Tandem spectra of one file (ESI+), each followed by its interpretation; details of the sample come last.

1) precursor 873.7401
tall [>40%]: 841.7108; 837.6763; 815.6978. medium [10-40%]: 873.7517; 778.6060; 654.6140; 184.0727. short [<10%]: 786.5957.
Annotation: Tentative composition C50H102N2O7P+. Estimated probability 0.75. tR 515 s.
Peak formulas, by exact mass: 184.0727 = C5H15NO4P+; 815.6978 = C47H96N2O6P+ (loss of C3H6O); 841.7108 = C49H98N2O6P+ (loss of CH4O)

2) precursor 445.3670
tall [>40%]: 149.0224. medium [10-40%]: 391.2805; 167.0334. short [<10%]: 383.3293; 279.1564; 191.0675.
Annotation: Tentative composition C29H49O3+. Estimated probability 0.66. tR 530 s.
Peak formulas, by exact mass: 149.0224 = C8H5O3+; 383.3293 = C27H43O+ (loss of C2H6O2)

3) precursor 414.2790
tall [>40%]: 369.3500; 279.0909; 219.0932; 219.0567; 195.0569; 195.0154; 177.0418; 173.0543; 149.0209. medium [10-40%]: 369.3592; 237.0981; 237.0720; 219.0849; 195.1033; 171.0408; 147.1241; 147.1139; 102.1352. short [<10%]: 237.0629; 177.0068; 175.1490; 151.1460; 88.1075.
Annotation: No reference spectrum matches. Formula: undetermined. Low-mass fragments fit 173.0543 C6H9N2O4+, 147.1241 C5H15N4O+. tR 532 s.

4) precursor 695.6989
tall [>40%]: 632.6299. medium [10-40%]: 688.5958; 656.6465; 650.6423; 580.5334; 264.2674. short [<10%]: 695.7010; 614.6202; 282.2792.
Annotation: Tentative composition C44H91N2O3+. Estimated probability 0.69. tR 541 s.
Peak formulas, by exact mass: 264.2674 = C18H34N+; 614.6202 = C42H80NO+ (loss of C2H11NO2); 632.6299 = C42H82NO2+ (loss of C2H9NO); 650.6423 = C42H84NO3+ (loss of C2H7N); 695.7010 = C44H91N2O3+ (precursor)

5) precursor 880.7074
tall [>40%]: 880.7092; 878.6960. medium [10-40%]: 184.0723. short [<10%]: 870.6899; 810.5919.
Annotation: Tentatively the lipid PC O-44:5 (C52H96NO7P, [M+H]+). The selected precursor is its M+2 isotope peak. Estimated probability 0.59. tR 547 s.

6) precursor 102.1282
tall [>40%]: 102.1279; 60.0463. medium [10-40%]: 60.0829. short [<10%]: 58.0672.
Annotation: Tentative composition C6H16N+. tR 573 s.

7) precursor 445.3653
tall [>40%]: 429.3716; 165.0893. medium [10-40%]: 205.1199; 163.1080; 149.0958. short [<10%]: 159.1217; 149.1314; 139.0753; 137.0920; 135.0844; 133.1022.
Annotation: Tentative composition C29H49O3+. This spectrum alone may not be enough to confirm it. tR 594 s.

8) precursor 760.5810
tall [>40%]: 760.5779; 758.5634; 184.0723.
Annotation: Composition C42H83NO8P+; not identified further. tR 599 s.

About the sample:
Organism: Homo sapiens
Material: plasma
Title: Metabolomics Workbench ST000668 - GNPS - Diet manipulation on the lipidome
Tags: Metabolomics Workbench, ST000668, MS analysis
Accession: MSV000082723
